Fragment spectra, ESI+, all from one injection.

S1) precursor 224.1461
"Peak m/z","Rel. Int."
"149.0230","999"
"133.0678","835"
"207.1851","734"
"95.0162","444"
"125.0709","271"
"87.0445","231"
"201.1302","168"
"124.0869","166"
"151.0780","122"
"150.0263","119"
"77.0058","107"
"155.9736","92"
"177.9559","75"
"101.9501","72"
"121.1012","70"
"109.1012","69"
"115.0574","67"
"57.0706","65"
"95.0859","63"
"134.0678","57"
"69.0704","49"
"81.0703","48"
By mass alone: 121.1012 C9H13+, 109.1012 C8H13+, 57.0706 C4H9+. No confident formula. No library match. RT = 844 s

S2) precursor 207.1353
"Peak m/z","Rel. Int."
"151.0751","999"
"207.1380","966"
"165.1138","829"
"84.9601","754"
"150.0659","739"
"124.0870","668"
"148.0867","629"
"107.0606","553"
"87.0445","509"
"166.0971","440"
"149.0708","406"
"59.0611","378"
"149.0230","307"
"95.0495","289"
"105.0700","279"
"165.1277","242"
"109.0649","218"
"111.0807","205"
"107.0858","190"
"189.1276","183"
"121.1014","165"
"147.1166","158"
By mass alone: 165.1138 C8H13N4+, 150.0659 C7H8N3O+, 124.0870 C6H10N3+. No confident formula. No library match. RT = 835 s

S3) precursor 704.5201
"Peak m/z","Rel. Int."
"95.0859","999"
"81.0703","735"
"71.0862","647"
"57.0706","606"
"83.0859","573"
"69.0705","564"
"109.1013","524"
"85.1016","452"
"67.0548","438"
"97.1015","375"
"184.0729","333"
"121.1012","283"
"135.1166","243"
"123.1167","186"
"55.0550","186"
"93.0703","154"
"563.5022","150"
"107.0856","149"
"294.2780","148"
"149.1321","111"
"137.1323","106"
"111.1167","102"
By mass alone: 95.0859 C7H11+, 81.0703 C6H9+, 71.0862 C5H11+. No confident formula. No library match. RT = 834 s

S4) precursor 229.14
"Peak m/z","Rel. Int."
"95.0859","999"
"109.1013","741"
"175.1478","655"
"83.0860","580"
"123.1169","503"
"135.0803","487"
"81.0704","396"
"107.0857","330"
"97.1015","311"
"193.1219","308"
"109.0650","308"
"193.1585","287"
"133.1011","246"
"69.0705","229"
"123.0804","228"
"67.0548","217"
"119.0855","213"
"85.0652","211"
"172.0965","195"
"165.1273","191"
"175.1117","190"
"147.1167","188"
No confident formula. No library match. RT = 835 s

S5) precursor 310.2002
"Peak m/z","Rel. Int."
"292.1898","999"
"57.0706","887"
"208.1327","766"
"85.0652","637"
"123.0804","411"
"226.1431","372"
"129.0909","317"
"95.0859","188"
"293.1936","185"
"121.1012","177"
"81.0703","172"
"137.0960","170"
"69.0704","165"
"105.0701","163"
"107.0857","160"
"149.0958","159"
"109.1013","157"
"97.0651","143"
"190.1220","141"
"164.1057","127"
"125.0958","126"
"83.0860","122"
By mass alone: 95.0859 C7H11+, 85.0652 C5H9O+, 57.0706 C4H9+. No confident formula. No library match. RT = 846 s

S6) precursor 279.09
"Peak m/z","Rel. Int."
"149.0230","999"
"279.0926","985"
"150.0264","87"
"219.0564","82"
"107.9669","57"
No confident formula. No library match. RT = 846 s

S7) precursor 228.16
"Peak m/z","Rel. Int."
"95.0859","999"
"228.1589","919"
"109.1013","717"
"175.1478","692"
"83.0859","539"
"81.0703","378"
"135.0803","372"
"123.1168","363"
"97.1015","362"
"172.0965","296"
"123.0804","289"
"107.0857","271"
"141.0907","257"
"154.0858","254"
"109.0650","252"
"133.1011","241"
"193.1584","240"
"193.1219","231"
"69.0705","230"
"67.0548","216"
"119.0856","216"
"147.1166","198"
By mass alone: 109.1013 C8H13+, 95.0859 C7H11+, 83.0859 C6H11+. No confident formula. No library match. RT = 837 s

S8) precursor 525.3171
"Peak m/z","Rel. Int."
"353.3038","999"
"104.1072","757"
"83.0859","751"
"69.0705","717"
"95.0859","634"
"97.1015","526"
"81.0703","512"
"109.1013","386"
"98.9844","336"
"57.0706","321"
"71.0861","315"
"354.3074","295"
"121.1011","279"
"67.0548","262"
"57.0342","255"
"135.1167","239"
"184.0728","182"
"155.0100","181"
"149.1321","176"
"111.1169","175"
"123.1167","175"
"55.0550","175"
By mass alone: 104.1072 C5H14NO+, 83.0859 C6H11+, 69.0705 C5H9+. No confident formula. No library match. RT = 846 s

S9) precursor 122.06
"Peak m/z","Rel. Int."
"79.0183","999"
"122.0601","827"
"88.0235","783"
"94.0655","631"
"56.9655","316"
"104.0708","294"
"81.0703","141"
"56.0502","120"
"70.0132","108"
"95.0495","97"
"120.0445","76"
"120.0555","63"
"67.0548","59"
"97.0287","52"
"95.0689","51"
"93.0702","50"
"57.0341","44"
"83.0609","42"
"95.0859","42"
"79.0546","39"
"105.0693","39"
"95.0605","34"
By mass alone: 94.0655 C6H8N+, 79.0183 C5H3O+, 56.0502 C3H6N+. No confident formula. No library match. RT = 843 s

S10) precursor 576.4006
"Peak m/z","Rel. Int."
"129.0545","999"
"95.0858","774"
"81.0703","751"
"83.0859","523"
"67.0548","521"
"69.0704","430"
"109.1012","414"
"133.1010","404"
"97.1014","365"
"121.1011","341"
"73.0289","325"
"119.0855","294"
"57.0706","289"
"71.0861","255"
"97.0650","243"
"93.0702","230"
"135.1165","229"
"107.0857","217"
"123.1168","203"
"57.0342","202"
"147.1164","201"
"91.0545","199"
By mass alone: 95.0858 C7H11+, 83.0859 C6H11+, 81.0703 C6H9+. No confident formula. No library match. RT = 849 s

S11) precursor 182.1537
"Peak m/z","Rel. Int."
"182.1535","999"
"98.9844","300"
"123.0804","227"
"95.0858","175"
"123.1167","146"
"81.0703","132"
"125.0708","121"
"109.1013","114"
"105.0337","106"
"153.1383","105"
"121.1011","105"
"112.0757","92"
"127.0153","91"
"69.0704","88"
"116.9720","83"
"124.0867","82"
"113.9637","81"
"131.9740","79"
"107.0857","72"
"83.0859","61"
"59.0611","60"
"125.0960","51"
By mass alone: 123.1167 C9H15+, 95.0858 C7H11+, 81.0703 C6H9+. No confident formula. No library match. RT = 851 s

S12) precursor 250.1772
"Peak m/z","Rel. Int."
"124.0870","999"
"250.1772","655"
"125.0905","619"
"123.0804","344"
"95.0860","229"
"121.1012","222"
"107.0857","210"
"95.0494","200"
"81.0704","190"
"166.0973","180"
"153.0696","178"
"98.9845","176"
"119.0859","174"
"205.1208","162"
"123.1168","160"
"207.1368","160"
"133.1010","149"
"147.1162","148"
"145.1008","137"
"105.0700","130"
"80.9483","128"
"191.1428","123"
By mass alone: 123.1168 C9H15+, 95.0860 C7H11+, 81.0704 C6H9+. No confident formula. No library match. RT = 835 s

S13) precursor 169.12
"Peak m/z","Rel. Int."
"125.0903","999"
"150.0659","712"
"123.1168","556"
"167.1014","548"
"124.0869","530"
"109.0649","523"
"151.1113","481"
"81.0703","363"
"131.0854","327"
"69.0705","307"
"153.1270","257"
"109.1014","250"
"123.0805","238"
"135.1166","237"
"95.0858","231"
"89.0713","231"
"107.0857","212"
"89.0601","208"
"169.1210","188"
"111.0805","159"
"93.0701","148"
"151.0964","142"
By mass alone: 124.0869 C6H10N3+, 123.0805 C8H11O+, 109.0649 C7H9O+. No confident formula. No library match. RT = 841 s

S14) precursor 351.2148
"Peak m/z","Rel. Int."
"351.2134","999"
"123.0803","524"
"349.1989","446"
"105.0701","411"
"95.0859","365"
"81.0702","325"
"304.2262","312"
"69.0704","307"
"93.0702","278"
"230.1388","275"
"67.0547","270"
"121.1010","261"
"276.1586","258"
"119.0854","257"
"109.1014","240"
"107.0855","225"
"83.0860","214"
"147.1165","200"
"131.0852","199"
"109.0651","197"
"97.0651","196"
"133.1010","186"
By mass alone: 105.0701 C8H9+, 95.0859 C7H11+, 81.0702 C6H9+. No confident formula. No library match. RT = 841 s

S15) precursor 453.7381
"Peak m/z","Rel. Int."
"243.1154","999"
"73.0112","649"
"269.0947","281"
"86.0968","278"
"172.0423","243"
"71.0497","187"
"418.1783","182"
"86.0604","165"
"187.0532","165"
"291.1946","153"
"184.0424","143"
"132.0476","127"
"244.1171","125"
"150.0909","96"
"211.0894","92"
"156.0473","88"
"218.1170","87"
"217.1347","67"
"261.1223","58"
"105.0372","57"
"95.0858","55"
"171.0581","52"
By mass alone: 86.0968 C5H12N+, 86.0604 C4H8NO+, 71.0497 C4H7O+. No confident formula. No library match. RT = 850 s

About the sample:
Organism: Nostoc punctiforme
Acquired on: Q Exactive
Preparation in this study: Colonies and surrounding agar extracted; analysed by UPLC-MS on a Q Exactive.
Medium: BG110 agar (no nitrogen)
Extract: colony and surrounding agar
Strain: ATCC 29133 (PCC 73102)
Genotype: wild type
Project: Nostoc punctiforme ATCC 29133
